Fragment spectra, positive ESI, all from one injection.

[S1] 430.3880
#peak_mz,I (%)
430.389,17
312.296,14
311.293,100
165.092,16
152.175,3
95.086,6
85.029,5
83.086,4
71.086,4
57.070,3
The ion is C25H52NO4+. A better scan would help confirm this. RT 7.5 min.
Assigned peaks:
71.086 = C5H11+
85.029 = C4H5O2+
95.086 = C7H11+
165.092 = C10H13O2+
311.293 = C20H39O2+
430.389 = C25H52NO4+ precursor

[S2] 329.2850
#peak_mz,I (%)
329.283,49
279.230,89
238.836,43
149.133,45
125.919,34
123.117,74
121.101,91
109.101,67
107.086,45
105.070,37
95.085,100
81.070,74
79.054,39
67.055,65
Tentative composition C23H37O+. RT 7.1 min.
Assigned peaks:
67.055 = C5H7+
79.054 = C6H7+
81.070 = C6H9+
95.085 = C7H11+
105.070 = C8H9+
107.086 = C8H11+
109.101 = C8H13+
121.101 = C9H13+
123.117 = C9H15+
149.133 = C11H17+
329.283 = C23H37O+ precursor

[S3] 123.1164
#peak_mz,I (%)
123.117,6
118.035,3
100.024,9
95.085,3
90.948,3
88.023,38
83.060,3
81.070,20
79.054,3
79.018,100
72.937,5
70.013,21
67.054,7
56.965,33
Tentative composition C9H15+. Some main peaks are unassigned, so the spectrum may be mixed. RT 6.3 min.

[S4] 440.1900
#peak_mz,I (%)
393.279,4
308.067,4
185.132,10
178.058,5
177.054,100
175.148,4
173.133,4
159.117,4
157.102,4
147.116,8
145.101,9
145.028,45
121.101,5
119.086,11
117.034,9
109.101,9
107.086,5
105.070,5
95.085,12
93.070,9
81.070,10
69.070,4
Candidate ion formulas, none certain: C21H30NO9+ 0.77. The first would be C21H26O9 as [M+NH4]+. Assuming C21H30NO9+: fragment formulas: 185.132 C14H17+, 177.054 C10H9O3+, 175.148 C13H19+, 173.133 C13H17+, 157.102 C12H13+, 147.116 C11H15+, 145.101 C11H13+, 145.028 C9H5O2+, 121.101 C9H13+, 119.086 C9H11+, 117.034 C8H5O+, 109.101 C8H13+, 107.086 C8H11+, 105.070 C8H9+, 95.085 C7H11+, 93.070 C7H9+, 81.070 C6H9+, 69.070 C5H9+. RT 4.5 min.

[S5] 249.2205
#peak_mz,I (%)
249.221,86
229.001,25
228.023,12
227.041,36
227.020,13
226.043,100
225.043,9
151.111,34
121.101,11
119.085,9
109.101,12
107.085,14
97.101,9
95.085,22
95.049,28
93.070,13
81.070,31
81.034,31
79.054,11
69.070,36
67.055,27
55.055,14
The ion is C17H29O+. RT 7.5 min.
Assigned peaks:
55.055 = C4H7+
67.055 = C5H7+
69.070 = C5H9+
79.054 = C6H7+
81.034 = C5H5O+
81.070 = C6H9+
93.070 = C7H9+
95.049 = C6H7O+
95.085 = C7H11+
97.101 = C7H13+
107.085 = C8H11+
109.101 = C8H13+
119.085 = C9H11+
121.101 = C9H13+
151.111 = C10H15O+ (loss of C7H14)
249.221 = C17H29O+ precursor

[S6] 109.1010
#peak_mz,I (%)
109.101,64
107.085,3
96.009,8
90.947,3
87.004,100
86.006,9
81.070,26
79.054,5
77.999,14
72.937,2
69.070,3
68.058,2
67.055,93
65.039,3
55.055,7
The ion is C8H13+. RT 6.2 min.
Assigned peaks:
55.055 = C4H7+ (loss of C4H6)
67.055 = C5H7+ (loss of C3H6)
79.054 = C6H7+ (loss of C2H6)
81.070 = C6H9+ (loss of C2H4)
109.101 = C8H13+ precursor

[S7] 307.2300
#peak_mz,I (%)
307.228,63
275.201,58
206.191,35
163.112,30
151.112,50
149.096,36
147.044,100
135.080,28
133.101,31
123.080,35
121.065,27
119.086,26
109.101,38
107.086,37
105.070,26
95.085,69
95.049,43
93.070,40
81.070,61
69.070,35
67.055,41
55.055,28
Candidate ion formulas, none certain: C16H35O3S+ 0.64. The first would be C16H34O3S as [M+H]+. Assuming C16H35O3S+: assigned ions: 151.112 C10H15O+, 133.101 C10H13+, 123.080 C8H11O+, 119.086 C9H11+, 109.101 C8H13+, 107.086 C8H11+, 105.070 C8H9+, 95.085 C7H11+, 95.049 C6H7O+, 93.070 C7H9+, 81.070 C6H9+, 69.070 C5H9+, 67.055 C5H7+, 55.055 C4H7+. RT 4.4 min.

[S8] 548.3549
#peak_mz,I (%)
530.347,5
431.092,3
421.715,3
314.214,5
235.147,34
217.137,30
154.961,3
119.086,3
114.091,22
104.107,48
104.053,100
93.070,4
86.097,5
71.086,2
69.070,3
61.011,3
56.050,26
By mass alone: 114.091 C6H12NO+, 104.107 C5H14NO+, 56.050 C3H6N+. Often a marker: 104.107 (choline); isomers are possible. RT 6.8 min.

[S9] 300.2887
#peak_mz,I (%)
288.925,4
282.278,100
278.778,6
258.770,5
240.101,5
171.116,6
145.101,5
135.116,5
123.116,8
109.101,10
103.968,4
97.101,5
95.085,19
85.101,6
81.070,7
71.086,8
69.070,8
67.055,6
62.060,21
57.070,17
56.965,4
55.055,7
Ion C18H38NO2+, likely [M+H]+ of C18H37NO2; structure open. RT 6.0 min.
Assigned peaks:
55.055 = C4H7+
57.070 = C4H9+
62.060 = C2H8NO+
67.055 = C5H7+
69.070 = C5H9+
71.086 = C5H11+
81.070 = C6H9+
85.101 = C6H13+
95.085 = C7H11+
97.101 = C7H13+
109.101 = C8H13+
123.116 = C9H15+
135.116 = C10H15+
282.278 = C18H36NO+ (loss of H2O)
Ranked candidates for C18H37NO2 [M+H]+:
Palmitoylethanolamide, CCCCCCCCCCCCCCCC(=O)NCCO, p=30%
other, p=70%

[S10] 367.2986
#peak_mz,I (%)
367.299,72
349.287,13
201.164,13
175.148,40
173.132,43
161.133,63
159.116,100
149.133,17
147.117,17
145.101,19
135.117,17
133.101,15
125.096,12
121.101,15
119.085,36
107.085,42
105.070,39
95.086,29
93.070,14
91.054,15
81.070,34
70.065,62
By mass alone: 173.132 C13H17+, 161.133 C12H17+, 159.116 C12H15+, 149.133 C11H17+, 147.117 C11H15+, 145.101 C11H13+, 135.117 C10H15+, 133.101 C10H13+, 125.096 C8H13O+, 121.101 C9H13+, 119.085 C9H11+, 107.085 C8H11+, 105.070 C8H9+, 95.086 C7H11+, 93.070 C7H9+, 91.054 C7H7+, 81.070 C6H9+, 70.065 C4H8N+. Often a marker: 70.065 (proline immonium); isomers are possible. RT 5.8 min.

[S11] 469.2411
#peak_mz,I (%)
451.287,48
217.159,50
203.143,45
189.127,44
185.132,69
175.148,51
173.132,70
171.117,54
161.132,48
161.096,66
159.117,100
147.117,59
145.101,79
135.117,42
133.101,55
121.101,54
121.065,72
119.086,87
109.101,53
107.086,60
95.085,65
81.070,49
By mass alone: 173.132 C13H17+, 171.117 C13H15+, 161.132 C12H17+, 159.117 C12H15+, 147.117 C11H15+, 145.101 C11H13+, 135.117 C10H15+, 133.101 C10H13+, 121.101 C9H13+, 121.065 C8H9O+, 119.086 C9H11+, 109.101 C8H13+, 107.086 C8H11+, 95.085 C7H11+, 81.070 C6H9+. RT 5.0 min.

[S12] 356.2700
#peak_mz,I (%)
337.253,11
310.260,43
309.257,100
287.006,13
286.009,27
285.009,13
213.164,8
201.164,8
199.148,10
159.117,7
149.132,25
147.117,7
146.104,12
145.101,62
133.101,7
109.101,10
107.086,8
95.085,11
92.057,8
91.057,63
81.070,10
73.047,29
By mass alone: 159.117 C12H15+, 149.132 C11H17+, 147.117 C11H15+, 145.101 C11H13+, 133.101 C10H13+, 109.101 C8H13+, 107.086 C8H11+, 95.085 C7H11+, 81.070 C6H9+. RT 6.8 min.

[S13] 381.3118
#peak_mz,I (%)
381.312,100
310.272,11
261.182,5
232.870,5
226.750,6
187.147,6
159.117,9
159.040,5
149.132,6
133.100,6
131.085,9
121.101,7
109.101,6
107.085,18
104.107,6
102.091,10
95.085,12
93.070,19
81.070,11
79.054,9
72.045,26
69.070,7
By mass alone: 159.117 C12H15+, 149.132 C11H17+, 131.085 C10H11+, 121.101 C9H13+, 109.101 C8H13+, 107.085 C8H11+, 104.107 C5H14NO+, 102.091 C5H12NO+, 95.085 C7H11+, 93.070 C7H9+, 81.070 C6H9+, 79.054 C6H7+, 72.045 C3H6NO+, 69.070 C5H9+. Often a marker: 104.107 (choline); isomers are possible. Candidate ion formulas, none certain: C22H41N2O3+ 0.12. RT 5.3 min.

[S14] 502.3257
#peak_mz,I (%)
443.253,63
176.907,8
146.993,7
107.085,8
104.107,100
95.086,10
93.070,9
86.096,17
Ion C24H50NNaO6P+, likely [M+Na]+ of C24H50NO6P; structure open. Class: Glycerophospholipids. RT 6.0 min.
Assigned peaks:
86.096 = C5H12N+
93.070 = C7H9+
95.086 = C7H11+
104.107 = C5H14NO+
107.085 = C8H11+
443.253 = C21H41NaO6P+ (loss of C3H9N)

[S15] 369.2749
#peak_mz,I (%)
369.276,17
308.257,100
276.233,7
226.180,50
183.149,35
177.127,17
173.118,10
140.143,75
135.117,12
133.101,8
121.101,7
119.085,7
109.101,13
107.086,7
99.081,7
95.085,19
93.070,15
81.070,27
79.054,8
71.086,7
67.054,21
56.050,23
Candidate ion formulas, none certain: C20H37N2O4+ 0.58. The first would be C20H36N2O4 as [M+H]+. Assuming C20H37N2O4+: fragment formulas: 308.257 C19H34NO2+, 226.180 C13H24NO2+, 183.149 C10H19N2O+, 177.127 C12H17O+, 173.118 C9H17O3+, 140.143 C9H18N+, 135.117 C10H15+, 133.101 C10H13+, 121.101 C9H13+, 119.085 C9H11+, 109.101 C8H13+, 107.086 C8H11+, 99.081 C6H11O+, 95.085 C7H11+, 93.070 C7H9+, 81.070 C6H9+, 79.054 C6H7+, 71.086 C5H11+, 67.054 C5H7+, 56.050 C3H6N+. RT 4.7 min.

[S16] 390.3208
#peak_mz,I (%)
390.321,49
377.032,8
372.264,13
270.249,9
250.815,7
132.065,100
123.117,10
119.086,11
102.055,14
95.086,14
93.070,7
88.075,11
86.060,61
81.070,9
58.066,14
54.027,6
Tentative composition C21H44NO5+. RT 5.8 min.
Assigned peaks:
58.066 = C3H8N+
81.070 = C6H9+
86.060 = C4H8NO+
88.075 = C4H10NO+
93.070 = C7H9+
95.086 = C7H11+
102.055 = C4H8NO2+
119.086 = C9H11+
123.117 = C9H15+
132.065 = C5H10NO3+
390.321 = C21H44NO5+ precursor
Ranked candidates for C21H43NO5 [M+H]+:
2-amino-2-(hydroxymethyl)icos-6-ene-1,3,4,14-tetrol, CCCCCCC(O)CCCCCCC=CCC(O)C(O)C(N)(CO)CO, p=8%
5-amino-1,4,6,7-tetrahydroxyhenicosan-3-one, CCCCCCCCCCCCCCC(O)C(O)C(N)C(O)C(=O)CCO, p=4%
other, p=88%

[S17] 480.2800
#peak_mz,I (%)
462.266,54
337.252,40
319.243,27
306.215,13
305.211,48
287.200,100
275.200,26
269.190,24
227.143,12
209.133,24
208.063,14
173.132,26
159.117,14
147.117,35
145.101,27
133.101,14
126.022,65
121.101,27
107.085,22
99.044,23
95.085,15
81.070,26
[M+H-2H2O]+ of C26H45NO7S; probably Taurocholic acid, CC(CCC(=O)NCCS(=O)(=O)O)C1CCC2C3C(O)CC4CC(O)CCC4(C)C3CC(O)C12C or a near isomer. RT 5.1 min.
Assigned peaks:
81.070 = C6H9+
95.085 = C7H11+
99.044 = C5H7O2+
107.085 = C8H11+
121.101 = C9H13+
126.022 = C2H8NO3S+
133.101 = C10H13+
145.101 = C11H13+
147.117 = C11H15+
159.117 = C12H15+
173.132 = C13H17+
208.063 = C7H14NO4S+
209.133 = C16H17+
227.143 = C16H19O+
269.190 = C19H25O+
275.200 = C18H27O2+
287.200 = C19H27O2+
305.211 = C19H29O3+
319.243 = C24H31+
337.252 = C24H33O+
462.266 = C26H40NO4S+ (loss of H2O)
Ranked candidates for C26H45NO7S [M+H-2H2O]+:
Taurocholic acid, CC(CCC(=O)NCCS(=O)(=O)O)C1CCC2C3C(O)CC4CC(O)CCC4(C)C3CC(O)C12C, p=17%
other, p=83%

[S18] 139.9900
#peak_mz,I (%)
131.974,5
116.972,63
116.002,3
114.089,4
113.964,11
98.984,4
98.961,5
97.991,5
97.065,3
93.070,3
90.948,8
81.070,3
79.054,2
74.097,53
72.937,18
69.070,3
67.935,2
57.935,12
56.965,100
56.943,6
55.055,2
Reads as inorganic or metal-containing ion. RT 5.3 min.

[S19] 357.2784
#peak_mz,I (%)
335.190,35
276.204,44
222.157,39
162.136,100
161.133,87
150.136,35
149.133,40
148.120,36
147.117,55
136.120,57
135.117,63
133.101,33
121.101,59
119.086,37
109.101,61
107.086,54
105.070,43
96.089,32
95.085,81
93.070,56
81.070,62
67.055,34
Tentative composition C24H37O2+. Class: Steroids and steroid derivatives. RT 5.1 min.
Assigned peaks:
67.055 = C5H7+
81.070 = C6H9+
93.070 = C7H9+
95.085 = C7H11+
105.070 = C8H9+
107.086 = C8H11+
109.101 = C8H13+
119.086 = C9H11+
121.101 = C9H13+
133.101 = C10H13+
135.117 = C10H15+
147.117 = C11H15+
149.133 = C11H17+
161.133 = C12H17+

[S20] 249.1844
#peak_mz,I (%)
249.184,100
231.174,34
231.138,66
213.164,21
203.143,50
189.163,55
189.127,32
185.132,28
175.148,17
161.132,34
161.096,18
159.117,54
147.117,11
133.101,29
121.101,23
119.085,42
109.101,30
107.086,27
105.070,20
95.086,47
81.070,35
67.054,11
The ion is C16H25O2+. RT 7.0 min.
Assigned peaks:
67.054 = C5H7+
81.070 = C6H9+
95.086 = C7H11+
105.070 = C8H9+
107.086 = C8H11+
109.101 = C8H13+
119.085 = C9H11+
121.101 = C9H13+
133.101 = C10H13+
147.117 = C11H15+
159.117 = C12H15+ (loss of C4H10O2)
161.096 = C11H13O+ (loss of C5H12O)
161.132 = C12H17+ (loss of C4H8O2)
175.148 = C13H19+ (loss of C3H6O2)
185.132 = C14H17+ (loss of C2H8O2)
189.127 = C13H17O+ (loss of C3H8O)
189.163 = C14H21+ (loss of C2H4O2)
203.143 = C14H19O+ (loss of C2H6O)
213.164 = C16H21+ (loss of 2 H2O)
231.174 = C16H23O+ (loss of H2O)
249.184 = C16H25O2+ precursor

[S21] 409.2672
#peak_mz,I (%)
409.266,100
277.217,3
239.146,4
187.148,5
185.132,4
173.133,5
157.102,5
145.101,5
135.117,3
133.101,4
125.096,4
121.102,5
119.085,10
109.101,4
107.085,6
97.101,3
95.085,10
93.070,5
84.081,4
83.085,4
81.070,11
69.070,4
Tentative composition C20H38N2NaO5+. This ion alone may not settle the call. RT 4.8 min.
Assigned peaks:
69.070 = C5H9+
81.070 = C6H9+
83.085 = C6H11+
84.081 = C5H10N+
93.070 = C7H9+
95.085 = C7H11+
97.101 = C7H13+
107.085 = C8H11+
109.101 = C8H13+
119.085 = C9H11+
121.102 = C9H13+
125.096 = C8H13O+
133.101 = C10H13+
135.117 = C10H15+
145.101 = C11H13+
157.102 = C12H13+
173.133 = C13H17+
185.132 = C14H17+
187.148 = C14H19+
277.217 = C18H29O2+
409.266 = C20H38N2NaO5+ precursor

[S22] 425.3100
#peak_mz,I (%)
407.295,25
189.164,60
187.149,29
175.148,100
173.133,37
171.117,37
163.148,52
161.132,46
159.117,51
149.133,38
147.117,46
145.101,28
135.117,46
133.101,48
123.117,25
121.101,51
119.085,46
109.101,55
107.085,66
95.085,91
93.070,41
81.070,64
Tentative composition C21H45O8+. This spectrum alone may not be enough to confirm it. RT 5.4 min.
Assigned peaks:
81.070 = C6H9+
93.070 = C7H9+
95.085 = C7H11+
107.085 = C8H11+
109.101 = C8H13+
119.085 = C9H11+
121.101 = C9H13+
123.117 = C9H15+
133.101 = C10H13+
135.117 = C10H15+
145.101 = C11H13+
147.117 = C11H15+
149.133 = C11H17+
159.117 = C12H15+
161.132 = C12H17+
163.148 = C12H19+
171.117 = C13H15+
173.133 = C13H17+
175.148 = C13H19+
187.149 = C14H19+
189.164 = C14H21+
Ranked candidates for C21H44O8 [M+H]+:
PPG (7), CC(O)COC(C)COC(C)COC(C)COC(C)COC(C)COC(C)CO, p=18%
other, p=82%

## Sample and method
Source: Mus musculus
Instrument: Q Exactive
Extract: methanol-water (1:1)
Strain: C57BL/6N
Time: necropsy
Material: stool
Treatment: MV
Sleep: sleep deprivation
Method: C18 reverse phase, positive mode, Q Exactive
Latitude and longitude as deposited: 42.06 N, 87.67 W
Study: ONR Primary - Stool
Repository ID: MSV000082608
